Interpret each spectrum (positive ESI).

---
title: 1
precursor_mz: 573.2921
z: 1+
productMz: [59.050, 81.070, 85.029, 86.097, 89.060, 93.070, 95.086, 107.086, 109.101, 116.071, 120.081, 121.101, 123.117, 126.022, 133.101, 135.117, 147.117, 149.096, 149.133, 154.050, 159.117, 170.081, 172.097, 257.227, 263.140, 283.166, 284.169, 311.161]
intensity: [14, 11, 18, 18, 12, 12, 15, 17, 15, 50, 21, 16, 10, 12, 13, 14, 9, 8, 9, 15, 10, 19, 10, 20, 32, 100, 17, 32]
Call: By mass alone: 172.097 C8H14NO3+, 170.081 C8H12NO3+, 159.117 C12H15+, 154.050 C7H8NO3+, 149.133 C11H17+, 149.096 C10H13O+, 147.117 C11H15+, 135.117 C10H15+, 133.101 C10H13+, 123.117 C9H15+, 120.081 C8H10N+, 116.071 C5H10NO2+, 109.101 C8H13+, 107.086 C8H11+, 95.086 C7H11+, 93.070 C7H9+, 89.060 C4H9O2+, 86.097 C5H12N+, 85.029 C4H5O2+, 81.070 C6H9+, 59.050 C3H7O+. RT 3.9 min.

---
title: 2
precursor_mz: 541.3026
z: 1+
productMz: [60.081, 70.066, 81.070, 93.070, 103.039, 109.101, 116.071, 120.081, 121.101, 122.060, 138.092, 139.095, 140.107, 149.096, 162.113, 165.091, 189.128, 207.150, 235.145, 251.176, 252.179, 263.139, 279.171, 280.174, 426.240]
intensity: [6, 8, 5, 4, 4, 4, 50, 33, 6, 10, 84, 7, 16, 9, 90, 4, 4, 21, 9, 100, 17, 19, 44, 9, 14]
ion: ["C3H10N+", "C4H8N+", "C6H9+", "C7H9+", "C4H7O3+", "C8H13+", "C5H10NO2+", "C8H10N+", null, "C7H8NO+", "C8H12NO+", null, "C8H14NO+", "C10H13O+", "C7H16NO3+", "C10H13O2+", "C13H17O+", "C12H19N2O+", "C13H19N2O2+", "C14H23N2O2+", null, "C14H19N2O3+", "C15H23N2O3+", null, "C24H32N3O4+"]
Call: Best ion formula, uncertain: C29H41N4O6+. This scan alone may not settle the call. RT 4.0 min.

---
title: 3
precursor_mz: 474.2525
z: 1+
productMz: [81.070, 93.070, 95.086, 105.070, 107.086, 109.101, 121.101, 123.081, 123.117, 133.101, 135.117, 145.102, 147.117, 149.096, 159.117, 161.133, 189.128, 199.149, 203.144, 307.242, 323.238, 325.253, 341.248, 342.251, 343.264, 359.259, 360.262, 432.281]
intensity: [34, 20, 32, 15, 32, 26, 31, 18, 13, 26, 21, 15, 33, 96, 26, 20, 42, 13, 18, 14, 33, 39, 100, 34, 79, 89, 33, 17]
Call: By mass alone: 161.133 C12H17+, 159.117 C12H15+, 149.096 C10H13O+, 147.117 C11H15+, 145.102 C11H13+, 135.117 C10H15+, 133.101 C10H13+, 123.117 C9H15+, 123.081 C8H11O+, 109.101 C8H13+, 107.086 C8H11+, 105.070 C8H9+, 95.086 C7H11+, 93.070 C7H9+, 81.070 C6H9+. RT 3.9 min.

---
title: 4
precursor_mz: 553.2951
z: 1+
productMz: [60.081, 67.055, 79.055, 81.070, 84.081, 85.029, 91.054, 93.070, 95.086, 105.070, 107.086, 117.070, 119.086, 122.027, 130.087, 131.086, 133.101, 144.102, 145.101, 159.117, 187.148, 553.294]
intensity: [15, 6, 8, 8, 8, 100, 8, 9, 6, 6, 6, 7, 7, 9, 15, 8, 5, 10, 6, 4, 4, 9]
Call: Candidate ion formulas, none certain: C28H45N2O7S+ (100% of fragment height). If C28H45N2O7S+: fragment formulas: 187.148 C14H19+, 159.117 C12H15+, 145.101 C11H13+, 144.102 C7H14NO2+, 133.101 C10H13+, 131.086 C10H11+, 130.087 C6H12NO2+, 122.027 C3H8NO2S+, 119.086 C9H11+, 117.070 C9H9+, 107.086 C8H11+, 105.070 C8H9+, 95.086 C7H11+, 93.070 C7H9+, 91.054 C7H7+, 85.029 C4H5O2+, 84.081 C5H10N+, 81.070 C6H9+, 79.055 C6H7+, 67.055 C5H7+, 60.081 C3H10N+. RT 3.9 min.

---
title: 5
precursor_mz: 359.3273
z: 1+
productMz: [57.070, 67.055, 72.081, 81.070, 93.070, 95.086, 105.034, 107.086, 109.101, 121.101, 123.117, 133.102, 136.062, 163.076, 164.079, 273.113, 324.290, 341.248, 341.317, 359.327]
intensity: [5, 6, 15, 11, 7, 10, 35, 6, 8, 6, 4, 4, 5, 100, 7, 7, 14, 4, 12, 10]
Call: Likely formula C20H42N2O3 ([M+H]+, ion C20H43N2O3+). RT 3.9 min.

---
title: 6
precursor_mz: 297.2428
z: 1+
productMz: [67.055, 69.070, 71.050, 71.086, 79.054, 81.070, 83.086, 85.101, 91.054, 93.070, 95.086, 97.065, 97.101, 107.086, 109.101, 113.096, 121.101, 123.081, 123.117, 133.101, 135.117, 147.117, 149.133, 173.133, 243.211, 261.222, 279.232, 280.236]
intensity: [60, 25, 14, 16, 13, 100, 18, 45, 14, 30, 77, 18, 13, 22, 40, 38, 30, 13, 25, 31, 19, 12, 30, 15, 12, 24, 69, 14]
ion: ["C5H7+", "C5H9+", "C4H7O+", "C5H11+", "C6H7+", "C6H9+", "C6H11+", "C6H13+", "C7H7+", "C7H9+", "C7H11+", "C6H9O+", "C7H13+", "C8H11+", "C8H13+", "C7H13O+", null, "C8H11O+", "C9H15+", "C10H13+", "C10H15+", "C11H15+", "C11H17+", null, "C18H27+ (loss of 3 H2O)", "C18H29O+ (loss of 2 H2O)", "C18H31O2+ (loss of H2O)", null]
Call: A weak lead: FA 18:1;O2, C18H34O4, [M+H-H2O]+. RT 3.9 min.

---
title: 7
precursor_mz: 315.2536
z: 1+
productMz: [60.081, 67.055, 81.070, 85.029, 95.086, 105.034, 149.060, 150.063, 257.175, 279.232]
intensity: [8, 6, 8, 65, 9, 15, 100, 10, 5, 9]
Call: Best ion formula, uncertain: C18H35O4+. RT 3.9 min.

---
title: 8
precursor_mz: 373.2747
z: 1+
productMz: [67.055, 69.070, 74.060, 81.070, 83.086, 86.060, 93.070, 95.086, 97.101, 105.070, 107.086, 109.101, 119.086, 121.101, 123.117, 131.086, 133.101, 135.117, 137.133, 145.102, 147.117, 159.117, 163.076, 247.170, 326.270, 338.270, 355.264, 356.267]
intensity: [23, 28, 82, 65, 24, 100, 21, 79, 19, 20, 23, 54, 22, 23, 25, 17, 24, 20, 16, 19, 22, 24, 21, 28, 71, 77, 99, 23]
ion: ["C5H7+", "C5H9+", null, "C6H9+", "C6H11+", null, "C7H9+", "C7H11+", "C7H13+", "C8H9+", "C8H11+", "C8H13+", "C9H11+", null, "C9H15+", "C10H11+", "C10H13+", "C10H15+", "C10H17+", "C11H13+", "C11H15+", "C12H15+", "C10H11O2+", "C16H23O2+", null, null, "C24H35O2+ (loss of H2O)", null]
Call: Ion formula C24H37O3+; adduct and structure open. RT 4.0 min.

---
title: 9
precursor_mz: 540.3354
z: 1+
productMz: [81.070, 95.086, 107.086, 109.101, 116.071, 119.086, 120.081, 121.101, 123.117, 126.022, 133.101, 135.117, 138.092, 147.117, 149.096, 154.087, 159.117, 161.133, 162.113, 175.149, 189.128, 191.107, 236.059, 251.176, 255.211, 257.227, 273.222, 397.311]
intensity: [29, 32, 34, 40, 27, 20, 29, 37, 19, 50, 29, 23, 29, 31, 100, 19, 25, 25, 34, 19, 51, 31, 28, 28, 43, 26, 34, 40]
ion: ["C6H9+", "C7H11+", "C8H11+", "C8H13+", "C5H10NO2+", "C9H11+", "C8H10N+", null, "C9H15+", "C2H8NO3S+", "C10H13+", "C10H15+", "C8H12NO+", "C11H15+", "C10H13O+", "C8H12NO2+", "C12H15+", "C12H17+", "C7H16NO3+", "C13H19+", "C13H17O+", "C12H15O2+", "C8H14NO5S+", null, "C19H27+", "C19H29+", "C19H29O+", "C27H41O2+"]
Call: Best ion formula, uncertain: C29H50NO6S+. This ion alone may not settle the call. RT 3.9 min.

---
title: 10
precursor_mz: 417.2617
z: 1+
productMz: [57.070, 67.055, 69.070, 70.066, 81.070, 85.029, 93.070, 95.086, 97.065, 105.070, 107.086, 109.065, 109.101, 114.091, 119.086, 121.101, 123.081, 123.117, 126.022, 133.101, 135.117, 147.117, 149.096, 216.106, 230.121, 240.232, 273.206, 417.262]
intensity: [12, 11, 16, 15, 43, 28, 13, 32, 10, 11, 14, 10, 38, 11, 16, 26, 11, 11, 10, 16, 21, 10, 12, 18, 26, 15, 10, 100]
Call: By mass alone: 149.096 C10H13O+, 147.117 C11H15+, 135.117 C10H15+, 133.101 C10H13+, 123.117 C9H15+, 123.081 C8H11O+, 119.086 C9H11+, 114.091 C6H12NO+, 109.101 C8H13+, 109.065 C7H9O+, 107.086 C8H11+, 105.070 C8H9+, 97.065 C6H9O+, 95.086 C7H11+, 93.070 C7H9+, 85.029 C4H5O2+, 81.070 C6H9+, 70.066 C4H8N+, 69.070 C5H9+, 67.055 C5H7+, 57.070 C4H9+. RT 3.9 min.

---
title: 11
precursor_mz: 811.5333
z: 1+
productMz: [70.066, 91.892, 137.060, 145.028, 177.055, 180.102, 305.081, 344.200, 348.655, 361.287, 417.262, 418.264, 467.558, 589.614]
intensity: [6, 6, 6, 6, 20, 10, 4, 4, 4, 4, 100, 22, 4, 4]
ion: [null, null, "C8H9O2+", "C9H5O2+", "C10H9O3+", null, "C19H13O4+", null, null, null, "C23H38NaO5+", null, null, null]
Call: [2M+Na]+ of C23H38O5; probably Norcholic acid, CC(CC(=O)O)C1CCC2C3C(O)CC4CC(O)CCC4(C)C3CC(O)C12C or a near isomer. This ion alone may not settle the call. RT 3.8 min.

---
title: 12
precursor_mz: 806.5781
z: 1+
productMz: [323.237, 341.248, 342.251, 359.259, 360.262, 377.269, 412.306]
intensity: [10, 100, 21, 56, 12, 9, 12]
ion: ["C23H31O+", "C23H33O2+", null, "C23H35O3+", null, "C23H37O4+", "C23H42NO5+"]
Call: [2M+NH4]+ of C23H38O5; probably Norcholic acid, CC(CC(=O)O)C1CCC2C3C(O)CC4CC(O)CCC4(C)C3CC(O)C12C or a near isomer. Likely class: Steroids and steroid derivatives. This ion alone may not settle the call. RT 3.8 min.

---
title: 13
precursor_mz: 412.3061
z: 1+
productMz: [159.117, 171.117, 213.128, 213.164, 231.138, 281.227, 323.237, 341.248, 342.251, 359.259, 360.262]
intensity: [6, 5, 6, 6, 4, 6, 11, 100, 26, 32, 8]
ion: ["C12H15+", "C13H15+", "C15H17O+", "C16H21+", null, "C21H29+", "C23H31O+ (loss of H11NO4)", "C23H33O2+ (loss of H9NO3)", null, "C23H35O3+ (loss of 2 H2O + NH3)", null]
Call: Tentatively Norcholic acid, CC(CC(=O)O)C1CCC2C3C(O)CC4CC(O)CCC4(C)C3CC(O)C12C (C23H38O5, [M+NH4]+). Likely class: Steroids and steroid derivatives. RT 3.8 min.
Structure candidates for C23H38O5 [M+NH4]+, most likely first: Norcholic acid, CC(CC(=O)O)C1CCC2C3C(O)CC4CC(O)CCC4(C)C3CC(O)C12C 53%; CC(CCC(=O)O)C1CCC2C1C(O)CC1C2C(O)CC2CC(O)CCC21C 8%; CC(CCC(=O)O)C1CCC2C3C(O)CC4CC(O)CCC4C3CC(O)C12C 5%; Noravicholic acid, CC(CC(=O)O)C1C(O)CC2C3C(O)CC4CC(O)CCC4(C)C3CCC21C 4%; CC(CCC(=O)O)C1C(O)CC2C1CCC1C2C(O)CC2CC(O)CCC21C 4%; none of these 26%

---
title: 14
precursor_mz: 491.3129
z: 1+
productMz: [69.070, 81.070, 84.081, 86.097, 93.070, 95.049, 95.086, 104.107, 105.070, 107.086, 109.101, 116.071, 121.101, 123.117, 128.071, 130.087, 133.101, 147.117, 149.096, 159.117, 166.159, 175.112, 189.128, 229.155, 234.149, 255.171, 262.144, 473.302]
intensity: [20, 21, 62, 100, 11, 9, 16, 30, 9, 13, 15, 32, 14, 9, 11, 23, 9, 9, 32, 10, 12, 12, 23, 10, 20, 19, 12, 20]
ion: ["C5H9+", "C6H9+", "C5H10N+", "C5H12N+", "C7H9+", "C6H7O+", "C7H11+", "C5H14NO+", "C8H9+", "C8H11+", "C8H13+", "C5H10NO2+", null, "C9H15+", "C6H10NO2+", "C6H12NO2+", "C10H13+", "C11H15+", "C10H13O+", "C12H15+", "C11H20N+", "C12H15O+", "C13H17O+", "C11H21N2O3+", "C14H20NO2+", "C13H23N2O3+", "C15H20NO3+", "C27H41N2O5+ (loss of H2O)"]
Call: Best ion formula, uncertain: C27H43N2O6+. This scan alone may not settle the call. RT 3.9 min.

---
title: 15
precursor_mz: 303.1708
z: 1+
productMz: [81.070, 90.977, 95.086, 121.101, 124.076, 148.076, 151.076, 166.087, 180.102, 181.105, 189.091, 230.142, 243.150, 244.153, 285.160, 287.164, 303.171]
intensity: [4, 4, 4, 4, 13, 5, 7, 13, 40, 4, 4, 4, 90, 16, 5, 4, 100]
ion: ["C6H9+", null, "C7H11+", null, "C7H10NO+", "C9H10NO+", "C9H11O2+", "C9H12NO2+", "C10H14NO2+", null, "C12H13O2+", null, "C15H19N2O+ (loss of C2H4O2)", null, "C17H21N2O2+ (loss of H2O)", null, "C17H23N2O3+ precursor"]
Call: Tentatively CCC1=C(C)C(=O)NC1=Cc1[nH]c(C)c(CCC(=O)O)c1C or a related isomer (C17H22N2O3, [M+H]+). RT 3.8 min.
Structure candidates for C17H22N2O3 [M+H]+, most likely first: CCC1=C(C)C(=O)NC1=Cc1[nH]c(C)c(CCC(=O)O)c1C 29%; CCC1=C(CC)C(=Cc2[nH]cc(CCC(=O)O)c2C)NC1=O 5%; CCC1=C(C)C(=O)NC1=Cc1cc(C)c(CCCC(=O)O)[nH]1 4%; none of these 62%

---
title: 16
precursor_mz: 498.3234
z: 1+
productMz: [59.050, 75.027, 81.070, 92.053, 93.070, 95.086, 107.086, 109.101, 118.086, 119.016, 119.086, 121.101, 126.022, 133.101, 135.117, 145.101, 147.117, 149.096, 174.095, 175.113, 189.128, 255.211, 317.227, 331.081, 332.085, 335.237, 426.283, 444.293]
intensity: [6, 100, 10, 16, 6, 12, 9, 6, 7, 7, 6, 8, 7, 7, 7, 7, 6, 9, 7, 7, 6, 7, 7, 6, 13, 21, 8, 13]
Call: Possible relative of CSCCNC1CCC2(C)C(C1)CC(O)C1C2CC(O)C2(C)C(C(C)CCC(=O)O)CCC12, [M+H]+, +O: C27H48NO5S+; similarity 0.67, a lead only. Precursor loses 3 H2O to 444.293. By mass alone: 149.096 C10H13O+, 147.117 C11H15+, 145.101 C11H13+, 135.117 C10H15+, 133.101 C10H13+, 119.086 C9H11+, 118.086 C5H12NO2+, 109.101 C8H13+, 107.086 C8H11+, 95.086 C7H11+, 93.070 C7H9+, 81.070 C6H9+, 59.050 C3H7O+. RT 3.8 min.

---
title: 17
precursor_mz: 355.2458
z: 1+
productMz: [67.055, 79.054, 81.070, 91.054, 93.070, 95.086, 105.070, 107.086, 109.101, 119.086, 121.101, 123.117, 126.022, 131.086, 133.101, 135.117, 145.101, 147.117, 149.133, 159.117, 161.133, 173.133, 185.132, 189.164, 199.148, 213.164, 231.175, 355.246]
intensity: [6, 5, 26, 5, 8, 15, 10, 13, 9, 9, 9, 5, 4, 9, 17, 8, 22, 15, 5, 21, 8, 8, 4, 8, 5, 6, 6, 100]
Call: Candidate ion formulas, none certain: C18H36NaO5+ (100% of fragment height). By mass alone: 173.133 C13H17+, 161.133 C12H17+, 159.117 C12H15+, 149.133 C11H17+, 147.117 C11H15+, 145.101 C11H13+, 135.117 C10H15+, 133.101 C10H13+, 131.086 C10H11+, 123.117 C9H15+, 119.086 C9H11+, 109.101 C8H13+, 107.086 C8H11+, 105.070 C8H9+, 95.086 C7H11+, 93.070 C7H9+, 91.054 C7H7+, 81.070 C6H9+, 79.054 C6H7+, 67.055 C5H7+. RT 3.9 min.

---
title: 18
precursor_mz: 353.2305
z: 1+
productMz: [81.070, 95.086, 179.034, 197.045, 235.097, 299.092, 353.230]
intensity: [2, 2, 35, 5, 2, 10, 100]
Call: Best ion formula, uncertain: C18H34NaO5+. RT 4.0 min.

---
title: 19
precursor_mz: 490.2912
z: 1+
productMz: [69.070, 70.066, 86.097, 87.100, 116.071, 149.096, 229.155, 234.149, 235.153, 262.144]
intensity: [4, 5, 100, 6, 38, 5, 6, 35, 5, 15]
ion: ["C5H9+", "C4H8N+", "C5H12N+", null, "C5H10NO2+", "C10H13O+", "C11H21N2O3+", "C14H20NO2+", null, "C15H20NO3+"]
Call: Likely formula C26H39N3O6 ([M+H]+, ion C26H40N3O6+). Likely class: Carboxylic acids and derivatives. RT 3.9 min.

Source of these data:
Organism or sample type: Mus musculus
MS platform: Q Exactive
Method: C18 positive mode DDA Q Exactive
Material: feces
Data set: Maternal Infant Mouse Antibiotics
Keywords: antibiotics, milk
Accession: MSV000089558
